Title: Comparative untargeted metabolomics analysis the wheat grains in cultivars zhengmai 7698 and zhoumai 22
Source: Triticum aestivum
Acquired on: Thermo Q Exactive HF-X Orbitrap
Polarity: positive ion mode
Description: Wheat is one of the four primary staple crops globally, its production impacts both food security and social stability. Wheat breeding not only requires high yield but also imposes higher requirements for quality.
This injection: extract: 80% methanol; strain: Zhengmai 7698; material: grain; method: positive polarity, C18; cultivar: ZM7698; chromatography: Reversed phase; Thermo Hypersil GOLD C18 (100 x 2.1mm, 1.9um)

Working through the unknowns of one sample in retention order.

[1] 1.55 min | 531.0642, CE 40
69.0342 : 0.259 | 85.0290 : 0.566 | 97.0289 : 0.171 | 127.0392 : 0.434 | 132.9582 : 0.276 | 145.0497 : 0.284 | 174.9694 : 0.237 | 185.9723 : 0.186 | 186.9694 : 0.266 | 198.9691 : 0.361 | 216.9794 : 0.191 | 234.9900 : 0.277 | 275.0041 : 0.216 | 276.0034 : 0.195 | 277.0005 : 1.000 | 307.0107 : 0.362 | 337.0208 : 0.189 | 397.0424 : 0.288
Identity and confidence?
By mass alone: 127.0392 C6H7O3+, 97.0289 C5H5O2+, 85.0290 C4H5O2+, 69.0342 C4H5O+. Tentative formulas, best first: C15H26NaO15P2+ (100% of fragment height). The spectrum may be mixed.

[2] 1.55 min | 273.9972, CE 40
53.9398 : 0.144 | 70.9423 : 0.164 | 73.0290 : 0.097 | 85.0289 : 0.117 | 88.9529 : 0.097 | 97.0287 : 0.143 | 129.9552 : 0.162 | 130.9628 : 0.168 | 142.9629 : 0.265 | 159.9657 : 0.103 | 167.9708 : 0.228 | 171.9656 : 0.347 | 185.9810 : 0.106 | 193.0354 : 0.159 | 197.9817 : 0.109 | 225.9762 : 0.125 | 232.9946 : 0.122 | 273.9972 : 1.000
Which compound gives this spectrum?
Reads as inorganic or metal-containing ion.

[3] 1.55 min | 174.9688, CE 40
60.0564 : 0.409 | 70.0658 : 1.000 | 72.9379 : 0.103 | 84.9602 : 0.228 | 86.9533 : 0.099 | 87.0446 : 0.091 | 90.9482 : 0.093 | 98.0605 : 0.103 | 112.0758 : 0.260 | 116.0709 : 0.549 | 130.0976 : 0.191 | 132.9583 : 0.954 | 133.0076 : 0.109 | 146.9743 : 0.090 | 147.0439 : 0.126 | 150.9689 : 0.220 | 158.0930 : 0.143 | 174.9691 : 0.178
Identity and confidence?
Losses from the precursor: C2H2O to 132.9583. The spectrum may be mixed.

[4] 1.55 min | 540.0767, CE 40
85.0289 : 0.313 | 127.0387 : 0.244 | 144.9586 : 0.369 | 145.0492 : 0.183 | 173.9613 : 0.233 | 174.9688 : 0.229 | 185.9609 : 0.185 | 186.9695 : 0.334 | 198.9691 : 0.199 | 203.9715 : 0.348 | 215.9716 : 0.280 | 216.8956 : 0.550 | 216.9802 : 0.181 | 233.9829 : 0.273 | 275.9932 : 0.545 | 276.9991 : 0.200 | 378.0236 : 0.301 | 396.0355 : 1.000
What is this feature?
Reads as inorganic or metal-containing ion. This scan alone may not settle the call.

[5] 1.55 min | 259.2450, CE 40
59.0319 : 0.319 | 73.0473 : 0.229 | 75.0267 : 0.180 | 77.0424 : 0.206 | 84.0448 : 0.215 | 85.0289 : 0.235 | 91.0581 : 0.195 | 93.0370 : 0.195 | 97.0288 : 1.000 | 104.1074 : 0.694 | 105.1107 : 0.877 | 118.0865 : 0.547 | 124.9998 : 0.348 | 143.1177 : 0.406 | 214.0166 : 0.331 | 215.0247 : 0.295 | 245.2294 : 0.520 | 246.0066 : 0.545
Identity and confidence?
Unassigned. The spectrum may be mixed.

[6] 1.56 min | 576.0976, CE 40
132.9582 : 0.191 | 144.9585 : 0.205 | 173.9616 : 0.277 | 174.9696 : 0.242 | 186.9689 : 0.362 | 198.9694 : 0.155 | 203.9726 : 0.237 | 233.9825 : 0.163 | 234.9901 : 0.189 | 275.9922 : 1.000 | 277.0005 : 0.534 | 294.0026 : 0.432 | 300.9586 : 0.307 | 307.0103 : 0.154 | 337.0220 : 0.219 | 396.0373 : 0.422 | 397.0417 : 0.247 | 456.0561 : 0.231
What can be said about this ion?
No annotation.

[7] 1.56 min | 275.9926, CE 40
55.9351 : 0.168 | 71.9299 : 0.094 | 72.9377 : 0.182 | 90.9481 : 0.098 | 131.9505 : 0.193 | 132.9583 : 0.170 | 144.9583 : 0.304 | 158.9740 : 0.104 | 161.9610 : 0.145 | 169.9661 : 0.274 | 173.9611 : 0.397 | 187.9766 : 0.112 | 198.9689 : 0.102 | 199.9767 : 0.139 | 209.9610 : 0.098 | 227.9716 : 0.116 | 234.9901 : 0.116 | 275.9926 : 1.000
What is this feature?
Reads as inorganic or metal-containing ion.

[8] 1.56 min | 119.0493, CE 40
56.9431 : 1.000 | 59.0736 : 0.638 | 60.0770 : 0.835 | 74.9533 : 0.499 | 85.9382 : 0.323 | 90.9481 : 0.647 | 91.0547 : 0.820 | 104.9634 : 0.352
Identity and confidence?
Losses from the precursor: CO to 91.0547. The ion is C8H7O+. This scan alone may not settle the call. The spectrum may be mixed.

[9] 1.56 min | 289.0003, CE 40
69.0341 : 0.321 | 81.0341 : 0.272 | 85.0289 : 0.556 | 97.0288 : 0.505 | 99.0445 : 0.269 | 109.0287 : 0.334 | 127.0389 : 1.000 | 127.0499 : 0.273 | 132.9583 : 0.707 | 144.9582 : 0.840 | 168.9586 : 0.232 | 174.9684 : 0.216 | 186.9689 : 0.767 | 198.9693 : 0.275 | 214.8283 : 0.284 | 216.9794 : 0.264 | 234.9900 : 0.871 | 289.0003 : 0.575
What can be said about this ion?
By mass alone: 109.0287 C6H5O2+, 99.0445 C5H7O2+, 97.0288 C5H5O2+, 85.0289 C4H5O2+, 81.0341 C5H5O+, 69.0341 C4H5O+. Tentative formulas, best first: C8H12NaO6P2+ (92% of fragment height). The spectrum may be mixed.

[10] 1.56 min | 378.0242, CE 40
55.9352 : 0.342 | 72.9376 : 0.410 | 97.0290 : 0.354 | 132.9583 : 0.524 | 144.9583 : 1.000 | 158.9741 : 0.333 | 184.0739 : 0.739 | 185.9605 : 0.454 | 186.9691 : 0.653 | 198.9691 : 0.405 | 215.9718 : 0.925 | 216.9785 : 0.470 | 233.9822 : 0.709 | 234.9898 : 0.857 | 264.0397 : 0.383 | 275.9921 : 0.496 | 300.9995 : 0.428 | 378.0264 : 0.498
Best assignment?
Reads as inorganic or metal-containing ion.

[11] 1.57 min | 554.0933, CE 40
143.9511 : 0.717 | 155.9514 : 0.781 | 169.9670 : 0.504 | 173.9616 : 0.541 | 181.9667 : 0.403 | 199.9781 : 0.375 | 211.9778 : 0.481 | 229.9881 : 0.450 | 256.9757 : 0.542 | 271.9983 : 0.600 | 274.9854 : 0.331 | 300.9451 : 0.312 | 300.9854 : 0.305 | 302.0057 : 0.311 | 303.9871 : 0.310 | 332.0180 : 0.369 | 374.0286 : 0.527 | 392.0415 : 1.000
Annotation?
Reads as inorganic or metal-containing ion.

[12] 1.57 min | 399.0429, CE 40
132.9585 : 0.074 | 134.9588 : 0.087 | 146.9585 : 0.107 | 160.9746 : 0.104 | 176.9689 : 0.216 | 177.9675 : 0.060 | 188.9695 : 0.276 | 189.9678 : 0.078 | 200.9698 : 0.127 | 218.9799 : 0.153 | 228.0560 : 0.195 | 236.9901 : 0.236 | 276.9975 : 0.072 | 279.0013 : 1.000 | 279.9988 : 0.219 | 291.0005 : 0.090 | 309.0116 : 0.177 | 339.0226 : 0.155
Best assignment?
Losses from the precursor: C2H4O2 to 339.0226, C6H10O5 to 236.9901, C6H12O6 to 218.9799.

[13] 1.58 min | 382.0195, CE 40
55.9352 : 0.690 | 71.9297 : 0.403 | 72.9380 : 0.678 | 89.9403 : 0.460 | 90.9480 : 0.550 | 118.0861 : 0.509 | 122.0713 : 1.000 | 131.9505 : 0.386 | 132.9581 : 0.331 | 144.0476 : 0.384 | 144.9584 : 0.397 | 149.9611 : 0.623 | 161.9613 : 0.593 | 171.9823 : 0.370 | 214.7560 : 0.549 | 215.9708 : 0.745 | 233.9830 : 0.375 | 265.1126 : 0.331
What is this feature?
Reads as inorganic or metal-containing ion. The spectrum may be mixed.

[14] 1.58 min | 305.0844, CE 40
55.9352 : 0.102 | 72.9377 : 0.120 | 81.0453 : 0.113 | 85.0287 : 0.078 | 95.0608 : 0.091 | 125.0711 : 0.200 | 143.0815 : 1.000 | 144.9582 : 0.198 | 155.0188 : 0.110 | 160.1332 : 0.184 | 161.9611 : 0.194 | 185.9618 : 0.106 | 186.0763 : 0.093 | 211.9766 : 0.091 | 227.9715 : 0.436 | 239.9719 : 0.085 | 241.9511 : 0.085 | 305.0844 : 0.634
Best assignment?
By mass alone: 143.0815 C6H11N2O2+, 125.0711 C6H9N2O+, 95.0608 C5H7N2+, 85.0287 C4H5O2+, 81.0453 C4H5N2+. The spectrum may be mixed.

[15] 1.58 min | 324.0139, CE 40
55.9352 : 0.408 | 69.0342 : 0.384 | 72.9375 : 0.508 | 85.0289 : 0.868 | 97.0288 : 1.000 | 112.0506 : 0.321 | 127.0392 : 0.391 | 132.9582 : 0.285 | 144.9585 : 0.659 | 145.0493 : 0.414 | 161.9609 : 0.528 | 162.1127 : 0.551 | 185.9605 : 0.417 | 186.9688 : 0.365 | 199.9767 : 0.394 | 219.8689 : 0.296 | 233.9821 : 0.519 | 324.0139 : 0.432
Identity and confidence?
Reads as inorganic or metal-containing ion.
